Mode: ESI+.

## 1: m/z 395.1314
vs (>50%) at m/z 235.0604 [C12H11O5+].
s (20-50%) at m/z 395.1306 [precursor].
m (5-20%) at m/z 85.0269 [C2H6NaO2+] 135.0834 151.0439 161.0588 [C10H9O2+] 183.0639 [C9H11O4+] 191.0702 [C11H11O3+] 193.0469 [C8H10NaO4+] 217.0486 [C12H9O4+] 236.9802 244.9693 262.0507 289.9896 315.0620.
w (<5%) at m/z 264.9753 333.0479.
ID: Best ion formula, uncertain: C17H24NaO9+. A better scan would help confirm this. Confidence 0.79. Eluted at 4.8 min.
Candidates for C17H24O9 [M+Na]+, with the chance of each: 1-[(pentanoyl)-phloroglucinyl]-glucopyranoside, CCCCC(=O)c1c(O)cc(O)cc1OC1OC(CO)C(O)C(O)C1O, p=10%; COc1cccc(OC)c1CCC(=O)OC1OC(CO)C(O)C(O)C1O, p=3%; something else, p=87%

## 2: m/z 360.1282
vs (>50%) at m/z 163.0391 [C9H7O3+].
s (20-50%) at m/z 127.0394 [C6H7O3+] 145.0296 145.0496 [C6H9O4+] 181.0480 [C9H9O4+].
m (5-20%) at m/z 45.0323 [C2H5O+] 75.9928 80.0840 85.0302 89.0394 [C7H5+] 107.0490 [C7H7O+] 117.0304 122.0675 135.0450 163.0608 [C6H11O5+] 164.0431 172.0165 180.0861 [C6H14NO5+] 182.0338 182.0499 215.9665 326.0954.
ID: Likely Glucocaffeic acid, O=C(O)C=Cc1ccc(OC2OC(CO)C(O)C(O)C2O)c(O)c1 or a close isomer (C15H18O9, [M+NH4]+). Confidence 0.87. Eluted at 4.8 min.
Candidates for C15H18O9 [M+NH4]+, with the chance of each: Glucocaffeic acid, O=C(O)C=Cc1ccc(OC2OC(CO)C(O)C(O)C2O)c(O)c1, p=21%; Caffeic acid 3-glucoside, O=C(O)C=Cc1ccc(O)c(OC2OC(CO)C(O)C(O)C2O)c1, p=21%; Caffeic acid hexoside, O=C(C=Cc1ccc(O)c(O)c1)OC1OC(CO)C(O)C(O)C1O, p=11%; something else, p=47%

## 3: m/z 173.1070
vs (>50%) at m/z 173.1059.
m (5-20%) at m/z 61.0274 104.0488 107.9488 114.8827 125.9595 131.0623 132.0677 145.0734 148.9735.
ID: Best ion formula, uncertain: C11H13N2+. Eluted at 5.4 min.

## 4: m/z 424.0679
vs (>50%) at m/z 153.0185 [C7H5O4+] 240.0328 [C10H10NO4S+].
s (20-50%) at m/z 194.0257 [C9H8NO2S+].
m (5-20%) at m/z 68.0086 70.0229 74.0245 [C2H4NO2+] 85.9847 118.0652 [C8H8N+] 127.0422 [C9H5N+•] 154.0231 155.0178 [C3H7O7+] 157.0007 [C5H3NO5+•] 182.0518 257.0450 [C14H9O5+] 272.0565 289.0154 [C14H9O5S+] 305.0653 [C15H13O7+] 317.0119 [C15H9O6S+] 318.0152 318.0381 328.0433 [C16H10NO7+] 342.0428 [C17H12NO5S+].
ID: Ion C18H18NO9S+, likely [M+H]+ of C18H17NO9S; structure open. A better scan would help confirm this. Confidence 0.90. Eluted at 5.0 min.
Candidates for C18H17NO9S [M+H]+, with the chance of each: NC(CSc1c(C2Oc3cc(O)cc(O)c3C(=O)C2O)ccc(O)c1O)C(=O)O (in silico), p=10%; NC(CSc1cc(C2Oc3cc(O)cc(O)c3C(=O)C2O)cc(O)c1O)C(=O)O (in silico), p=3%; something else, p=87%

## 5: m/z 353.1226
vs (>50%) at m/z 191.0700 [C11H11O3+].
m (5-20%) at m/z 69.0329 [C4H5O+] 72.9291 85.0266 97.0641 [C6H9O+] 123.9157 125.0593 [C7H9O2+] 127.0409 153.9915 175.0719 180.0397 193.0886 217.0515 219.0286 [C11H7O5+] 261.0728 263.0490 309.0580 [C14H13O8+] 337.0609.
w (<5%) at m/z 91.0540 [C7H7+] 131.0477 162.0679 247.0322.
ID: Best ion formula, uncertain: C17H21O8+. Confidence 0.58. Eluted at 5.7 min.

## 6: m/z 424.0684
vs (>50%) at m/z 153.0188 [C7H5O4+].
s (20-50%) at m/z 240.0326 [C10H10NO4S+].
m (5-20%) at m/z 88.0404 136.0134 149.0088 [C4H5O6+] 155.0152 [C7H7O2S+] 165.0055 167.0481 [C12H7O+] 181.0108 183.0144 [C4H7O8+] 194.9907 195.0242 208.9921 [C5H5O9+] 228.0426 231.0771 233.9701 [C6H4NO7S+] 237.9600 271.0042 317.0058 319.0355 337.0114 401.0367.
ID: Ion C18H18NO9S+, likely [M+H]+ of C18H17NO9S; structure open. A better scan would help confirm this. Confidence 0.86. Eluted at 5.6 min.

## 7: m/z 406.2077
vs (>50%) at m/z 85.0636 [C5H9O+] 209.1142 227.1273 [C12H19O4+].
s (20-50%) at m/z 85.0284 [C4H5O2+] 93.0669 119.0848 [C9H11+] 131.0832 149.0966 [C10H13O+] 191.1049.
m (5-20%) at m/z 79.0529 91.0542 [C7H7+] 107.0494 [C7H7O+] 107.0860 [C8H11+] 109.0294 111.0420 125.0960 [C8H13O+] 132.0892 133.0413 135.1590 146.1048 149.0795 [C6H13O4+] 228.1285.
ID: Tentatively 12:4+3O fatty acyl hexoside, O=C(O)CC1CCC(=O)C1CC=CCCOC1OC(CO)C(O)C(O)C1O or a related isomer (C18H28O9, [M+NH4]+). A better scan would help confirm this. Confidence 0.53. Eluted at 5.5 min.
Candidates for C18H28O9 [M+NH4]+, with the chance of each: 12:4+3O fatty acyl hexoside, O=C(O)CC1CCC(=O)C1CC=CCCOC1OC(CO)C(O)C(O)C1O, p=15%; beta-Glucopyranosyl-11-hydroxyjasmonic acid, CC(C=CCC1C(=O)CCC1CC(=O)O)OC1OC(CO)C(O)C(O)C1O, p=10%; O=C(O)CC1CCC(=O)C1CC=CCCOC1C(CO)OC(O)C(O)C1O, p=8%; O=C(CC1CCC(=O)C1CC=CCCO)OC1OC(CO)C(O)C(O)C1O (in silico), p=3%; something else, p=64%

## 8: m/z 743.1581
vs (>50%) at m/z 139.0390 [C7H7O3+] 301.0670 [C14H14NaO6+].
s (20-50%) at m/z 123.0432 [C7H7O2+] 283.0621 [C7H16NaO10+] 287.0534.
m (5-20%) at m/z 140.0416 163.0392 [C9H7O3+] 179.0330 [C9H7O4+] 245.0428 259.0583 273.0748 284.0665 285.0747 288.0597 291.0800 299.0520 [C14H12NaO6+] 302.0739 311.0485 439.1030 444.1071 455.0938 743.1614 [precursor].
ID: Best ion formula, uncertain: C36H32NaO16+. A better scan would help confirm this. Confidence 0.76. Eluted at 5.1 min.

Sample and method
Organism: Nepenthes x ventrata
Instrument: Bruker Daltonics maXis series
Extract: polar (methanol buffer)
Time: 72 h
Method: concentrated injection, positive mode
Treatment: untreated (no prey)
Material: pitcher tissue
Study: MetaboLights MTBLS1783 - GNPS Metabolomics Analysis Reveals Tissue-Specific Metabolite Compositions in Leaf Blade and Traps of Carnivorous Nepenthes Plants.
